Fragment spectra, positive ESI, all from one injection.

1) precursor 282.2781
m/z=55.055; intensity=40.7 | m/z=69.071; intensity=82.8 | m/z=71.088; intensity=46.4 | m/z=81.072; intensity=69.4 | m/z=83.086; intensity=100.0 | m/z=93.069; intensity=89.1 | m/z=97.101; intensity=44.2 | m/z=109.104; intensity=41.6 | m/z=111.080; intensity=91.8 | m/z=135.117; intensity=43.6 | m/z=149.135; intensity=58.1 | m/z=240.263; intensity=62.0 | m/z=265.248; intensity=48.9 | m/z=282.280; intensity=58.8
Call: Tentatively the lipid FA 18:1 amide (C18H35NO, [M+H]+). Retention time: 8.2 min.

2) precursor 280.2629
m/z=55.056; intensity=42.6 | m/z=67.055; intensity=63.7; ann=C5H7+ | m/z=69.070; intensity=70.6; ann=C5H9+ | m/z=79.055; intensity=34.2; ann=C6H7+ | m/z=81.070; intensity=99.2; ann=C6H9+ | m/z=83.085; intensity=47.9; ann=C6H11+ | m/z=91.054; intensity=28.0; ann=C7H7+ | m/z=93.070; intensity=39.8; ann=C7H9+ | m/z=95.085; intensity=100.0; ann=C7H11+ | m/z=97.100; intensity=33.5; ann=C7H13+ | m/z=105.069; intensity=24.6; ann=C8H9+ | m/z=107.085; intensity=26.0; ann=C8H11+ | m/z=109.100; intensity=56.8 | m/z=263.234; intensity=49.2
Call: Ion formula C18H34NO+; adduct and structure open. Estimated probability 1.00. Retention time: 8.3 min.

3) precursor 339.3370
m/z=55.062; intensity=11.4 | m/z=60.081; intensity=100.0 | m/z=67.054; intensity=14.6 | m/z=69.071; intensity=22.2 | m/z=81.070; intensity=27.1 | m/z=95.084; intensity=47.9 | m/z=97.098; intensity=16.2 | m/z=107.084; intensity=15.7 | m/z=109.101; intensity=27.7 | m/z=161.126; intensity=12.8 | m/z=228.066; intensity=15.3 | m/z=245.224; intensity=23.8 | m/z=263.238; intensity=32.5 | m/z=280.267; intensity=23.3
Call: Ion formula probably C21H43N2O+. Retention time: 8.4 min.

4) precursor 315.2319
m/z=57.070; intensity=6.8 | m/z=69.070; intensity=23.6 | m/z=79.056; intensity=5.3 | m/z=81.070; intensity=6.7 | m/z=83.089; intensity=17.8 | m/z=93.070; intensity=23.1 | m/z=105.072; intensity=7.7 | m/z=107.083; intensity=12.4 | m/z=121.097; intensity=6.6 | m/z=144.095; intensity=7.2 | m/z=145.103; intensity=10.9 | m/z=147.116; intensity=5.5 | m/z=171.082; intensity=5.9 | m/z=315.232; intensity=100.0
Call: Ion formula C21H31O2+; adduct and structure open. Retention time: 8.3 min.

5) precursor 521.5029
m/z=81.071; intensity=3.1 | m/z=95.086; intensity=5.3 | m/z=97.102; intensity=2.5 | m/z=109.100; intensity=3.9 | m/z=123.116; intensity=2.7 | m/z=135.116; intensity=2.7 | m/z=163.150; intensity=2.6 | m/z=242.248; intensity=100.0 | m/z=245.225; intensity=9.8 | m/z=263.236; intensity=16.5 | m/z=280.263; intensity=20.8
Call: Ranked ion formulas (unconfirmed): C33H65N2O2+ (82% of fragment height). Under C33H65N2O2+: assigned ions: 280.263 C18H34NO+, 263.236 C18H31O+, 245.225 C18H29+, 242.248 C15H32NO+, 95.086 C7H11+. Retention time: 8.4 min.

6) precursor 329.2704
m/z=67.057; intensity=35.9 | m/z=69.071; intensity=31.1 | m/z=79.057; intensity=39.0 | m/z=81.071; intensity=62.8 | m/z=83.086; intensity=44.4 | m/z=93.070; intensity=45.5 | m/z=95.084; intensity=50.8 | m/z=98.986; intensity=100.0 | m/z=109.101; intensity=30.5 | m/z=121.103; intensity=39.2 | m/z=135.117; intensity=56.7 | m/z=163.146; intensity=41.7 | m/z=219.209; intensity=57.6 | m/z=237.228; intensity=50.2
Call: Ion formula C19H37O4+; adduct and structure open. A better scan would help confirm this. Retention time: 8.3 min.

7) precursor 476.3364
m/z=69.071; intensity=4.1 | m/z=93.070; intensity=3.5 | m/z=95.087; intensity=3.2 | m/z=107.086; intensity=3.2 | m/z=147.116; intensity=3.0 | m/z=149.133; intensity=10.8; ann=C11H17+ | m/z=163.147; intensity=3.3 | m/z=191.106; intensity=7.9; ann=C12H15O2+ | m/z=219.210; intensity=4.9; ann=C16H27+ | m/z=231.138; intensity=3.2 | m/z=245.156; intensity=5.2 | m/z=315.232; intensity=100.0; ann=C21H31O2+ | m/z=333.240; intensity=10.6 | m/z=459.309; intensity=6.1; ann=C28H43O5+
Call: Tentatively Chaxine B, CC(C)C(C)C=CC(C)C1CCC2C(=CC(=O)OC3(C)CCC(O)CC3=O)C(=O)CCC21C or a related isomer (C28H42O5, [M+NH4]+). Estimated probability 0.51. Retention time: 8.3 min.
Chance of each structure for C28H42O5 [M+NH4]+: Chaxine B, CC(C)C(C)C=CC(C)C1CCC2C(=CC(=O)OC3(C)CCC(O)CC3=O)C(=O)CCC21C, p=0.41; CC(C)C(C)C=CC(C)C1CCC2C(=CC(=O)OC3CCC(C)(O)C(=O)C3)C(=O)CCC21C, p=0.06; other, p=0.53

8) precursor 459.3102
m/z=69.072; intensity=10.7 | m/z=81.070; intensity=5.6; ann=C6H9+ | m/z=93.070; intensity=5.3; ann=C7H9+ | m/z=95.086; intensity=5.9; ann=C7H11+ | m/z=107.086; intensity=8.2; ann=C8H11+ | m/z=121.100; intensity=5.7 | m/z=147.120; intensity=5.9 | m/z=149.132; intensity=21.2; ann=C11H17+ | m/z=191.108; intensity=11.7 | m/z=219.212; intensity=8.2; ann=C16H27+ | m/z=231.137; intensity=4.6; ann=C15H19O2+ | m/z=245.154; intensity=4.5; ann=C16H21O2+ | m/z=315.231; intensity=100.0; ann=C21H31O2+ | m/z=333.240; intensity=9.7
Call: Tentatively Chaxine B, CC(C)C(C)C=CC(C)C1CCC2C(=CC(=O)OC3(C)CCC(O)CC3=O)C(=O)CCC21C or a related isomer (C28H42O5, [M+H]+). Estimated probability 0.50. Retention time: 8.3 min.
Chance of each structure for C28H42O5 [M+H]+: Chaxine B, CC(C)C(C)C=CC(C)C1CCC2C(=CC(=O)OC3(C)CCC(O)CC3=O)C(=O)CCC21C, p=0.41; CC(C)C(C)C=CC(C)C1CCC2C(=CC(=O)OC3CCC(C)(O)C(=O)C3)C(=O)CCC21C, p=0.16; other, p=0.43

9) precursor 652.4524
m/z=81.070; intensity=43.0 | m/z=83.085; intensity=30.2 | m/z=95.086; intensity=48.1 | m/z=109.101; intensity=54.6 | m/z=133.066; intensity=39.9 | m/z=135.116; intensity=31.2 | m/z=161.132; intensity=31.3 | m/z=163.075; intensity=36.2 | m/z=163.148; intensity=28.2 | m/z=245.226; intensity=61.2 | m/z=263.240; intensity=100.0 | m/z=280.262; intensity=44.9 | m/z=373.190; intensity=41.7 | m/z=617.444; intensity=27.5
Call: By mass alone: 163.148 C12H19+, 161.132 C12H17+, 109.101 C8H13+, 95.086 C7H11+, 83.085 C6H11+, 81.070 C6H9+. Retention time: 8.4 min.

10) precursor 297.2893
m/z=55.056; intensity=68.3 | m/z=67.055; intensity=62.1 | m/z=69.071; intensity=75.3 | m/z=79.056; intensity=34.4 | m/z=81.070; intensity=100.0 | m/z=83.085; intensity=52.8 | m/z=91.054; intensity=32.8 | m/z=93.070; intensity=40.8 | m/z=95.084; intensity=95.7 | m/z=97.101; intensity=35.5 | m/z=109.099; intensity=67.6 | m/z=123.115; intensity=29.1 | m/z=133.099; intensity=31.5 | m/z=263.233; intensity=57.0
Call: Ion formula C18H37N2O+; adduct and structure open. This ion alone may not settle the call. Retention time: 8.3 min.

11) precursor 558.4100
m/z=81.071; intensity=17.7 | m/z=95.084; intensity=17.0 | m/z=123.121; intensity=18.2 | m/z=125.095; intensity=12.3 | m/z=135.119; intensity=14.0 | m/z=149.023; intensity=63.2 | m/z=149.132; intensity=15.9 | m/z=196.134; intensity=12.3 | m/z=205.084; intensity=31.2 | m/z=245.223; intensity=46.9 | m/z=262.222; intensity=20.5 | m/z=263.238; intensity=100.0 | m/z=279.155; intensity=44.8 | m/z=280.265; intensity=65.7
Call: By mass alone: 81.071 C6H9+. Retention time: 8.3 min.

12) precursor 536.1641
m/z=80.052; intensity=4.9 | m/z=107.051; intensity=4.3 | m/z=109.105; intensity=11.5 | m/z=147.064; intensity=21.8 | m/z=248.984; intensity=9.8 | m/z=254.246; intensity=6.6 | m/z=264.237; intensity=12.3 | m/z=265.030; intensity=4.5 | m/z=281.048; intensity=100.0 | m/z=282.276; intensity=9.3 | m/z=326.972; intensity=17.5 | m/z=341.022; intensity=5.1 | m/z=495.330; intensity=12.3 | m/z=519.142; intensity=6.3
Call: Reads as siloxane background ion. A better scan would help confirm this. Estimated probability 0.93. Retention time: 8.3 min.

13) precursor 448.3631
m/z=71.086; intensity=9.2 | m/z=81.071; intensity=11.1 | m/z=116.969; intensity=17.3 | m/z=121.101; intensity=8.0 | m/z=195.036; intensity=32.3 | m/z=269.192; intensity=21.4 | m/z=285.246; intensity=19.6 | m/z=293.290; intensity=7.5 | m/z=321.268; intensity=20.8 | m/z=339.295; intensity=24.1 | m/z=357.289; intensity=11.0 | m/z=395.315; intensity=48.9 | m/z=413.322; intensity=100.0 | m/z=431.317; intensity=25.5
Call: By mass alone: 121.101 C9H13+, 71.086 C5H11+. Retention time: 8.2 min.

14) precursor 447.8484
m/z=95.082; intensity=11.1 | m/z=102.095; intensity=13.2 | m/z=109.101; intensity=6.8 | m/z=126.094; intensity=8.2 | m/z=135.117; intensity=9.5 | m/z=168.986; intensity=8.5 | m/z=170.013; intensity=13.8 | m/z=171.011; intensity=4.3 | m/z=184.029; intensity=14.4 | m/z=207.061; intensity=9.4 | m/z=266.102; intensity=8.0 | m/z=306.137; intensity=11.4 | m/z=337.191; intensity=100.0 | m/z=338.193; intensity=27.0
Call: By mass alone: 135.117 C10H15+, 109.101 C8H13+. Retention time: 8.4 min.

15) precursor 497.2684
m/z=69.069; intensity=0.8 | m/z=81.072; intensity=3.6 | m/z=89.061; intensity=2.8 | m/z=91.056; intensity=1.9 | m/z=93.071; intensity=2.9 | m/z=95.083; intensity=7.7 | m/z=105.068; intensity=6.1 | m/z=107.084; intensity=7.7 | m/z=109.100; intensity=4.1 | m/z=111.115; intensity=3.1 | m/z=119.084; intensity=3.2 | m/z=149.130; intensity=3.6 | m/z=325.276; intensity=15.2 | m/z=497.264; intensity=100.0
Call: By mass alone: 93.071 C7H9+, 69.069 C5H9+. Retention time: 8.3 min.

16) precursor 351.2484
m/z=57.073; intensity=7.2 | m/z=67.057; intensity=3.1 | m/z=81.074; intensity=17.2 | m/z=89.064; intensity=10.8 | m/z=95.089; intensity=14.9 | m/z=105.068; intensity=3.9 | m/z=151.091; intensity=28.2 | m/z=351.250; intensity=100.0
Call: Ion formula C19H36NaO4+; adduct and structure open. This ion alone may not settle the call. Retention time: 8.2 min.

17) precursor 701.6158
m/z=355.298; intensity=4.1 | m/z=384.326; intensity=54.0; ann=C26H42NO+ | m/z=401.325; intensity=6.1 | m/z=401.353; intensity=24.2; ann=C26H45N2O+ | m/z=451.206; intensity=9.5 | m/z=493.258; intensity=5.1 | m/z=503.254; intensity=8.4 | m/z=537.252; intensity=4.7 | m/z=538.265; intensity=4.7 | m/z=648.492; intensity=6.0 | m/z=665.555; intensity=3.7 | m/z=665.598; intensity=100.0; ann=C44H77N2O2+ | m/z=683.613; intensity=23.0; ann=C44H79N2O3+ | m/z=701.618; intensity=18.7; ann=C44H81N2O4+ (precursor)
Call: Tentatively CCCCCCC(O)CCCCCCCCCCC(=O)NCc1cccc(CNC(=O)CCCCCCCCCCC(O)CCCCCC)c1 or a related isomer (C44H80N2O4, [M+H]+). Estimated probability 0.52. Retention time: 8.2 min.
Chance of each structure for C44H80N2O4 [M+H]+: CCCCCCC(O)CCCCCCCCCCC(=O)NCc1cccc(CNC(=O)CCCCCCCCCCC(O)CCCCCC)c1, p=0.52; CCCCCCC(O)CCCCCCCCCCC(=O)NCc1ccc(CNC(=O)CCCCCCCCCCC(O)CCCCCC)cc1, p=0.05; other, p=0.43

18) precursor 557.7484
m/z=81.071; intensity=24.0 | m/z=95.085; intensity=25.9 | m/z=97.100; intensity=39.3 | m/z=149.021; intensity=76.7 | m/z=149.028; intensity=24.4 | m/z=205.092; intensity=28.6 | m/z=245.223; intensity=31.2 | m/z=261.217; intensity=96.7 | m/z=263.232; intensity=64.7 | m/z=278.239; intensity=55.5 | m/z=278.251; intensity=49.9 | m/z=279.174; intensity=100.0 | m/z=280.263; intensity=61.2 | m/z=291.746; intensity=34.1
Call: By mass alone: 97.100 C7H13+, 95.085 C7H11+, 81.071 C6H9+. Retention time: 8.3 min.

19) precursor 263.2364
m/z=55.057; intensity=10.6 | m/z=67.056; intensity=79.3 | m/z=79.055; intensity=20.4; ann=C6H7+ | m/z=81.071; intensity=100.0 | m/z=93.071; intensity=23.4; ann=C7H9+ | m/z=95.086; intensity=84.4; ann=C7H11+ | m/z=105.071; intensity=14.2; ann=C8H9+ | m/z=107.086; intensity=16.2; ann=C8H11+ | m/z=109.102; intensity=44.2; ann=C8H13+ | m/z=119.085; intensity=10.1; ann=C9H11+ | m/z=121.101; intensity=13.1; ann=C9H13+ | m/z=123.117; intensity=20.2; ann=C9H15+ | m/z=245.227; intensity=15.5; ann=C18H29+ | m/z=263.237; intensity=46.9; ann=C18H31O+ (precursor)
Call: Ion formula C18H31O+; adduct and structure open. Estimated probability 1.00. Retention time: 8.3 min.

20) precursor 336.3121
m/z=67.056; intensity=3.5 | m/z=79.056; intensity=2.5 | m/z=81.070; intensity=3.7; ann=C6H9+ | m/z=91.055; intensity=3.1; ann=C7H7+ | m/z=93.070; intensity=1.8; ann=C7H9+ | m/z=95.086; intensity=1.7; ann=C7H11+ | m/z=105.072; intensity=1.8 | m/z=124.087; intensity=2.4; ann=C6H10N3+ | m/z=155.155; intensity=3.3; ann=C9H19N2+ | m/z=168.123; intensity=3.7 | m/z=180.150; intensity=2.3; ann=C10H18N3+ | m/z=224.188; intensity=15.2; ann=C11H22N5+ | m/z=280.252; intensity=27.1; ann=C15H30N5+ | m/z=336.311; intensity=100.0; ann=C19H38N5+ (precursor)
Call: [M+H]+ of C19H37N5; best candidate, uncertain: 2-N,2-N,4-N,4-N-tetrabutyl-1,3,5-triazine-2,4-diamine, CCCCN(CCCC)c1ncnc(N(CCCC)CCCC)n1. Estimated probability 0.55. Retention time: 8.3 min.
Chance of each structure for C19H37N5 [M+H]+: 2-N,2-N,4-N,4-N-tetrabutyl-1,3,5-triazine-2,4-diamine, CCCCN(CCCC)c1ncnc(N(CCCC)CCCC)n1, p=0.55; CC(C)CN(CC(C)C)c1ncnc(N(CC(C)C)CC(C)C)n1 (in silico), p=0.03; other, p=0.42

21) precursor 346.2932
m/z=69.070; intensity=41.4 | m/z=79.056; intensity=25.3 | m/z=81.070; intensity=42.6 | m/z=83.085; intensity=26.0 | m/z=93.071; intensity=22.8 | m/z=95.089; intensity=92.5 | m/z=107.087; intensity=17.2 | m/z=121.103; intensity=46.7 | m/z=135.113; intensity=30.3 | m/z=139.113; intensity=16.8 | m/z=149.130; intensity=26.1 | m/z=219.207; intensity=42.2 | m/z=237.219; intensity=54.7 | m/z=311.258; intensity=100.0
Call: Ion formula probably C19H40NO4+. This ion alone may not settle the call. Retention time: 8.3 min.

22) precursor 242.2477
m/z=41.040; intensity=3.9 | m/z=43.057; intensity=7.2 | m/z=55.056; intensity=2.3 | m/z=57.071; intensity=7.0 | m/z=69.070; intensity=2.0; ann=C5H9+ | m/z=71.050; intensity=2.5; ann=C4H7O+ | m/z=71.086; intensity=3.3; ann=C5H11+ | m/z=74.061; intensity=4.6; ann=C3H8NO+ | m/z=81.070; intensity=2.3; ann=C6H9+ | m/z=88.075; intensity=17.4; ann=C4H10NO+ | m/z=102.091; intensity=10.1; ann=C5H12NO+ | m/z=116.106; intensity=4.1; ann=C6H14NO+ | m/z=130.121; intensity=2.9 | m/z=242.247; intensity=100.0; ann=C15H32NO+ (precursor)
Call: Tentatively Pentadecanamide, CCCCCCCCCCCCCCC(N)=O or a related isomer (C15H31NO, [M+H]+). Estimated probability 0.52. Retention time: 8.4 min.
Chance of each structure for C15H31NO [M+H]+: Pentadecanamide, CCCCCCCCCCCCCCC(N)=O, p=0.29; other, p=0.71

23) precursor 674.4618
m/z=163.112; intensity=11.9; ann=C11H15O+ | m/z=267.123; intensity=73.0; ann=C14H19O5+ | m/z=323.185; intensity=89.6; ann=C18H27O5+ | m/z=395.185; intensity=51.6 | m/z=415.175; intensity=70.3 | m/z=433.187; intensity=48.7; ann=C23H29O8+ | m/z=471.242; intensity=49.1 | m/z=489.248; intensity=42.4; ann=C27H37O8+ | m/z=527.298; intensity=98.8 | m/z=545.309; intensity=100.0; ann=C31H45O8+ | m/z=601.365; intensity=16.7 | m/z=601.394; intensity=9.7 | m/z=657.430; intensity=11.8 | m/z=674.462; intensity=40.5; ann=C39H64NO8+ (precursor)
Call: [M+NH4]+ of C39H60O8; best candidate, uncertain: CC(C)(C)c1cc(CCC(=O)OCC(CO)(CO)COC(=O)CCc2cc(C(C)(C)C)c(O)c(C(C)(C)C)c2)cc(C(C)(C)C)c1O. Estimated probability 0.69. Retention time: 8.3 min.
Chance of each structure for C39H60O8 [M+NH4]+: CC(C)(C)c1cc(CCC(=O)OCC(CO)(CO)COC(=O)CCc2cc(C(C)(C)C)c(O)c(C(C)(C)C)c2)cc(C(C)(C)C)c1O, p=0.69; other, p=0.31

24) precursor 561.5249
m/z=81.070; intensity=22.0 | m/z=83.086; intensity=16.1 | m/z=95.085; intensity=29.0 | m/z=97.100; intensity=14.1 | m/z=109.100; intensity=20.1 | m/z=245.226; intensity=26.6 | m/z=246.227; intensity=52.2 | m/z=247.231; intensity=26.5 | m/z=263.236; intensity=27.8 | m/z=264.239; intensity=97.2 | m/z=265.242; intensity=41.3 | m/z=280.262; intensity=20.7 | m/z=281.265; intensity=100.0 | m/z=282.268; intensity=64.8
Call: The ion at 281.265 would be the monomer if this is a proton-bound dimer. By mass alone: 95.085 C7H11+, 83.086 C6H11+, 81.070 C6H9+. Retention time: 8.4 min.

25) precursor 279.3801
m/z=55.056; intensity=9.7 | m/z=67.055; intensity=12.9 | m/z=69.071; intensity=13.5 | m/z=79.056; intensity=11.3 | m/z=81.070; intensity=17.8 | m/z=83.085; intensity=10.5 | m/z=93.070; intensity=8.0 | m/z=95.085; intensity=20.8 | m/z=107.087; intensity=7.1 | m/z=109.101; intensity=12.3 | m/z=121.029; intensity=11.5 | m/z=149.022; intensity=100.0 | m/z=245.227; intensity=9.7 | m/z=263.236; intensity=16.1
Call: By mass alone: 69.071 C5H9+, 67.055 C5H7+. Retention time: 8.3 min.

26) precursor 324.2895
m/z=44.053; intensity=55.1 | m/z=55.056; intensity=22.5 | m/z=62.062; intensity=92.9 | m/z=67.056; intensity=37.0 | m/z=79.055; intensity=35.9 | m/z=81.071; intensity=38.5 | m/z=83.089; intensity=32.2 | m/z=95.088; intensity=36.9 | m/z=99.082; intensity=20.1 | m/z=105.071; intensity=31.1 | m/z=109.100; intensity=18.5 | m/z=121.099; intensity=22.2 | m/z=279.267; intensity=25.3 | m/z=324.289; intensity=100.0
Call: Ion formula C20H38NO2+; adduct and structure open. Much of the strong signal is not assigned to this ion. Retention time: 8.2 min.

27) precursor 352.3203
m/z=55.056; intensity=12.2 | m/z=67.056; intensity=24.8 | m/z=69.072; intensity=12.2 | m/z=81.071; intensity=42.3 | m/z=83.087; intensity=13.8 | m/z=93.072; intensity=18.5 | m/z=95.086; intensity=47.3; ann=C7H11+ | m/z=107.086; intensity=14.0; ann=C8H11+ | m/z=109.101; intensity=29.9; ann=C8H13+ | m/z=121.102; intensity=12.0; ann=C9H13+ | m/z=123.118; intensity=13.6 | m/z=137.134; intensity=14.1; ann=C10H17+ | m/z=317.290; intensity=17.0 | m/z=335.293; intensity=100.0; ann=C22H39O2+
Call: Tentatively the lipid FA 22:3 (C22H38O2, [M+NH4]+). Estimated probability 0.53. Retention time: 8.2 min.

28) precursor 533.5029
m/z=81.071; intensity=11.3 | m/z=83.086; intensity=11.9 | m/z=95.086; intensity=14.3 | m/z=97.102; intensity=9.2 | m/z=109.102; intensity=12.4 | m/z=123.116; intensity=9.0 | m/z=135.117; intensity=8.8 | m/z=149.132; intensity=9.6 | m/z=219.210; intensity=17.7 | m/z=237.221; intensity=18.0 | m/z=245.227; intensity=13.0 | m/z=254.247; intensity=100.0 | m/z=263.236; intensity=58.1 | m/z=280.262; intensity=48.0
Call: Ranked ion formulas (unconfirmed): C34H65N2O2+ (100% of fragment height). Under C34H65N2O2+: fragment formulas: 280.262 C18H34NO+, 263.236 C18H31O+, 254.247 C16H32NO+, 245.227 C18H29+, 237.221 C16H29O+, 219.210 C16H27+, 149.132 C11H17+, 135.117 C10H15+, 123.116 C9H15+, 109.102 C8H13+, 97.102 C7H13+, 95.086 C7H11+, 83.086 C6H11+, 81.071 C6H9+. Retention time: 8.3 min.

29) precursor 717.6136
m/z=299.233; intensity=96.0; ann=C16H31N2O3+ | m/z=382.312; intensity=20.0; ann=C26H40NO+ | m/z=384.332; intensity=34.5 | m/z=399.336; intensity=17.6; ann=C26H43N2O+ | m/z=437.338; intensity=27.6; ann=C25H45N2O4+ | m/z=438.301; intensity=33.7 | m/z=438.856; intensity=53.7 | m/z=578.488; intensity=26.4; ann=C36H66O5+• | m/z=663.582; intensity=100.0; ann=C44H75N2O2+ | m/z=663.614; intensity=22.6 | m/z=681.585; intensity=78.4 | m/z=699.565; intensity=17.4 | m/z=699.619; intensity=19.4 | m/z=701.644; intensity=23.3
Call: Ion formula probably C44H81N2O5+. A better scan would help confirm this. Estimated probability 0.69. Retention time: 8.4 min.

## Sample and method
Source given for the study: unidentified soil organisms
MS platform: TripleTOF 5600
Run details: method: positive mode, TripleTOF 5600; material: soil
Dataset: Nitrogen deposition soil samples
Tags: untargeted soil metabolomics
